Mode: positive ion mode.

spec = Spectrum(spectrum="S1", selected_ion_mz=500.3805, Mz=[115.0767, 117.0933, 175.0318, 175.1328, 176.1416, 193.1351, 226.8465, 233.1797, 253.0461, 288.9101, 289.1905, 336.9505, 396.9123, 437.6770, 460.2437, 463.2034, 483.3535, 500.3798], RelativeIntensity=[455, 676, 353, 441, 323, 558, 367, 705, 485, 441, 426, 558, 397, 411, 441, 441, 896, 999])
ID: The ion is C24H54NO9+. This scan alone may not settle the call. Much of the strong signal is not assigned to this ion. tR 4.3 min.

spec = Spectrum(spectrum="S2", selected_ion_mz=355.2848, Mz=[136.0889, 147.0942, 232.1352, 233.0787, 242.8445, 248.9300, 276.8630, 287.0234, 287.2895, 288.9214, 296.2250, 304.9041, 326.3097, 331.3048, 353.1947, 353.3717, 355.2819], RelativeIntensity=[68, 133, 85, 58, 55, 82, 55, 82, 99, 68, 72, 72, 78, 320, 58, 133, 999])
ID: Ion formula probably C21H39O4+. This scan alone may not settle the call. tR 6.6 min.

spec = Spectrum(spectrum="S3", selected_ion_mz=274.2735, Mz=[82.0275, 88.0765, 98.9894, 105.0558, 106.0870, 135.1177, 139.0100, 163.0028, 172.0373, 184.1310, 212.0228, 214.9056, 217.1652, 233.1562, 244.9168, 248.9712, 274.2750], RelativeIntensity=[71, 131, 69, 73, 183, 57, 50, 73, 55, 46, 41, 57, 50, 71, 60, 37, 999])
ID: The ion is C16H36NO2+. tR 4.5 min.

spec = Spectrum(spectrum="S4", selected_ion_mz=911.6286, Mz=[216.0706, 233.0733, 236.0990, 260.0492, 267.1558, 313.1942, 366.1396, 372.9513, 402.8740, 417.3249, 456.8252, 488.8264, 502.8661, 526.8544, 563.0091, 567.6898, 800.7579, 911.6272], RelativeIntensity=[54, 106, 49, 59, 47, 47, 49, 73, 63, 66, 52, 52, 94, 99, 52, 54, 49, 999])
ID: Ion formula probably C45H92NaO16+. This ion alone may not settle the call. tR 6.3 min.

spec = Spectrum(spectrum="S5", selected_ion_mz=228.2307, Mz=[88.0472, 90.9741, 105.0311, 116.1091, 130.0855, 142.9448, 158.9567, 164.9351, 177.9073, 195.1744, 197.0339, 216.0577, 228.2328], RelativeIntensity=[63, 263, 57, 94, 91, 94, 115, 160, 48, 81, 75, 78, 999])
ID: Ion formula probably C14H30NO+. This scan alone may not settle the call. tR 6.2 min.

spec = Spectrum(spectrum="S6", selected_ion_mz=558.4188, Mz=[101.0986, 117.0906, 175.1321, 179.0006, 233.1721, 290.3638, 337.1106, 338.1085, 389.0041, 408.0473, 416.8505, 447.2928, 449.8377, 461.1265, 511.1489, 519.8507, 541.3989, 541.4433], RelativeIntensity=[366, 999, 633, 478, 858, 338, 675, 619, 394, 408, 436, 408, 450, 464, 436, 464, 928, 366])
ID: Ion formula probably C27H60NO10+. This scan alone may not settle the call. Much of the strong signal is not assigned to this ion. tR 4.6 min.

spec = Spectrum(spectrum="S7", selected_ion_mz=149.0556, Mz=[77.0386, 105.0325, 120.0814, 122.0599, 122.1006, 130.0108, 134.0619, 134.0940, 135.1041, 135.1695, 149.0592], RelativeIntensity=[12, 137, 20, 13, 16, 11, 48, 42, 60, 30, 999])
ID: No confident match or formula. tR 4.4 min.

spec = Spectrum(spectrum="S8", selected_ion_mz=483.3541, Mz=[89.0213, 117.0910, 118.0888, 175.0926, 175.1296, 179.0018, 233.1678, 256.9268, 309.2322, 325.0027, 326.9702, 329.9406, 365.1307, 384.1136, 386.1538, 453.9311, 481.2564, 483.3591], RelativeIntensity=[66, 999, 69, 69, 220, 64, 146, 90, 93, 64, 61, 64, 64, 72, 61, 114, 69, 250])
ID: [M+H]+ of C24H50O9, probably PPG (8), CC(O)COC(C)COC(C)COC(C)COC(C)COC(C)COC(C)COC(C)CO. Likely class: Organooxygen compounds. Confidence 0.79. tR 4.3 min.
Peaks:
  117.0910: C6H13O2+
Candidates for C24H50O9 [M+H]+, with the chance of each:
  PPG (8), CC(O)COC(C)COC(C)COC(C)COC(C)COC(C)COC(C)COC(C)CO: 0.79
  something else: 0.21

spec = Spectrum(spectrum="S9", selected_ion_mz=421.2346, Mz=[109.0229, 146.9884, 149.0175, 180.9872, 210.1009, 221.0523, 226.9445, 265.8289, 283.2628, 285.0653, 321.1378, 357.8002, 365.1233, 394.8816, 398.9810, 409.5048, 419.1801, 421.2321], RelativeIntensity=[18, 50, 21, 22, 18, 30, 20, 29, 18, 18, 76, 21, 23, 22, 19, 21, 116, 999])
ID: Ion formula probably C18H39NaO7P+. This scan alone may not settle the call. tR 6.0 min.

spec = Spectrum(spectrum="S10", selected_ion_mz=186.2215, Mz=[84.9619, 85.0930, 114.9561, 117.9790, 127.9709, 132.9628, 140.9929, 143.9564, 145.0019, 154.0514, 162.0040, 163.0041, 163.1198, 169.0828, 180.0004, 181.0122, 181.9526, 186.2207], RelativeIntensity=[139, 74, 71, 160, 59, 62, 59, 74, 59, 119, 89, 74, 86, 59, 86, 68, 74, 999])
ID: Ion formula probably C12H28N+. tR 4.6 min.

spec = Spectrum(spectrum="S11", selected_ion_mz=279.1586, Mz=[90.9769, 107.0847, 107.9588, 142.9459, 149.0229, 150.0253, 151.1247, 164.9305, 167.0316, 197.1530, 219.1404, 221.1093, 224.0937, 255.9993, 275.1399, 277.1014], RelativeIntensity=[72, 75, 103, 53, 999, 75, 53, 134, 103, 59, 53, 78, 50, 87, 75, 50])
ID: Likely formula C16H22O4 ([M+H]+, ion C16H23O4+). Confidence 0.90. tR 6.2 min.
Peaks:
  197.1530: C12H21O2+
  149.0229: C8H5O3+
  107.0847: C8H11+

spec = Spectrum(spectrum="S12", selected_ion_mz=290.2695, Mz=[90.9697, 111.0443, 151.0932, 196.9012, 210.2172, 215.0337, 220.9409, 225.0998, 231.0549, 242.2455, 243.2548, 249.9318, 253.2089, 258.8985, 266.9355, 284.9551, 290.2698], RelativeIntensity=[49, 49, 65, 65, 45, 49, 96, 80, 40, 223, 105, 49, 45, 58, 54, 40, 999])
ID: Ion formula probably C16H36NO3+. This scan alone may not settle the call. tR 4.6 min.

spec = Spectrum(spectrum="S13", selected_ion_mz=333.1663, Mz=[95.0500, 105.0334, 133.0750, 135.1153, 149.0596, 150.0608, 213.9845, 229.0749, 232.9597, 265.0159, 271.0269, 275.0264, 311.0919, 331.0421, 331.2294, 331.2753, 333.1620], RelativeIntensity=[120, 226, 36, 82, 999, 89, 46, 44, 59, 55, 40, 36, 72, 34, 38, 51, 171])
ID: Ion formula probably C17H26NaO5+. This ion alone may not settle the call. Confidence 0.85. tR 4.7 min.
Peaks:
  149.0596: C9H9O2+
  105.0334: C7H5O+
  95.0500: C6H7O+

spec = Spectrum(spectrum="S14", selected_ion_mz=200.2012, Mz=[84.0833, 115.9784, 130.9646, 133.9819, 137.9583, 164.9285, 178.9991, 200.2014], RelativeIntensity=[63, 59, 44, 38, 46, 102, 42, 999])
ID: Ion formula probably C12H26NO+. tR 6.5 min.

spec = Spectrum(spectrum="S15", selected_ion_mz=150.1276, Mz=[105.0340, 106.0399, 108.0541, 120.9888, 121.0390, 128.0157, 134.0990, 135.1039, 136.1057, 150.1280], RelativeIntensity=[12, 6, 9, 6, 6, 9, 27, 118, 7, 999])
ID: Ion formula probably C10H16N+. This scan alone may not settle the call. Confidence 0.88. tR 6.1 min.
Peaks:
  150.1280: C10H16N+ (precursor)
  135.1039: C9H13N+•

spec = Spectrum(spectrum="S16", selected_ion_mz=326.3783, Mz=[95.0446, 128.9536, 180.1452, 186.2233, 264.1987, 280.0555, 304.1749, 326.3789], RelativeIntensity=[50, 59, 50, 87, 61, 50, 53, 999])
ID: Ion formula probably C22H48N+. tR 6.7 min.

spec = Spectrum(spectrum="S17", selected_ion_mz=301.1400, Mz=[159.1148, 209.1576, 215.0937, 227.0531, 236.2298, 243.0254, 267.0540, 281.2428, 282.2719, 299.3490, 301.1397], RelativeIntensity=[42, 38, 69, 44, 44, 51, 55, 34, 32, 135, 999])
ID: Ion formula probably C16H22NaO4+. This scan alone may not settle the call. tR 6.1 min.

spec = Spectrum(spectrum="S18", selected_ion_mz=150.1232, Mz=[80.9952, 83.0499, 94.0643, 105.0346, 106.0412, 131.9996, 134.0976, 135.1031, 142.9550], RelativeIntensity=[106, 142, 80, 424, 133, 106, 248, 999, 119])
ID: No annotation. tR 4.7 min.

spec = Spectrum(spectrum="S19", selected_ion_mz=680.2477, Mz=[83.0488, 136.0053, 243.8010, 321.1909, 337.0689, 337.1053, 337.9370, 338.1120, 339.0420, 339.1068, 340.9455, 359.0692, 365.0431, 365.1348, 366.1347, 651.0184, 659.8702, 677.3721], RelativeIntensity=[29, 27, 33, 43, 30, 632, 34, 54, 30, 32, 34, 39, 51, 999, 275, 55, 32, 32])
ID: Ion formula probably C35H35N8O5S+. The selected precursor is its M+1 isotope peak. Confidence 0.73. tR 4.8 min.

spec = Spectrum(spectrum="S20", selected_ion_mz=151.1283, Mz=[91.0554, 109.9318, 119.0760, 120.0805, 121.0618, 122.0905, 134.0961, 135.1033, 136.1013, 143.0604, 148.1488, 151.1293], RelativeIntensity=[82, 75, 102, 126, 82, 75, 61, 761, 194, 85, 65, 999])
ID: Unassigned. tR 5.3 min.

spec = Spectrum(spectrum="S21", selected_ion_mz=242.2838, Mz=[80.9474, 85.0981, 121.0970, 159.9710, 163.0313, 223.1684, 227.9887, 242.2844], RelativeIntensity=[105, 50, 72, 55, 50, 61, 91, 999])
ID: Ion formula probably C16H36N+. tR 5.4 min.

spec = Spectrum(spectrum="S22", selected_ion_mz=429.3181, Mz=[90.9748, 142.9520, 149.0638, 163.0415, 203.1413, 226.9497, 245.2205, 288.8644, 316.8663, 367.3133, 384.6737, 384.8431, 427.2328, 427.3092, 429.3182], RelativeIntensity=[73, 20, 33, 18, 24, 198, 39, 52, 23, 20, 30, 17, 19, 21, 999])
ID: Ion formula probably C22H46NaO6+. This scan alone may not settle the call. tR 6.4 min.

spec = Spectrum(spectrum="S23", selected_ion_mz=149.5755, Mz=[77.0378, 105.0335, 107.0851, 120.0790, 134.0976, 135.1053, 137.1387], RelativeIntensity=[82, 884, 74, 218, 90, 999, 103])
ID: Unassigned. tR 4.5 min.

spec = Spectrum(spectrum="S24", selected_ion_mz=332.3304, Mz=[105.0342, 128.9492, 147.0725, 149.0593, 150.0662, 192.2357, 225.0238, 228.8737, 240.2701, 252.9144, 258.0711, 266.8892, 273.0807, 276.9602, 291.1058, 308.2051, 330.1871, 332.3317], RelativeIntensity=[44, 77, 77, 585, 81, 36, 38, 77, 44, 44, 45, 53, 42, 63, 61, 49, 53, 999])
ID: Ion formula probably C23H42N+. This scan alone may not settle the call. tR 6.3 min.

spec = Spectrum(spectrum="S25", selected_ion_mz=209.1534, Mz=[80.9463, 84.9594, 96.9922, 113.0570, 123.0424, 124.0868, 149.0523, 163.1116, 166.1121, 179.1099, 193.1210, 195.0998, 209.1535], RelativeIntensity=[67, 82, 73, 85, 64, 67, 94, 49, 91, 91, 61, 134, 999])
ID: Ion formula probably C13H21O2+. This scan alone may not settle the call. tR 4.6 min.

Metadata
Acquired on: maXis
Study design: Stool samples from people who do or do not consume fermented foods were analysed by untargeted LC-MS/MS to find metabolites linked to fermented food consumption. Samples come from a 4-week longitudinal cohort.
Run type: pooled QC
Dataset: Danone fermentation study
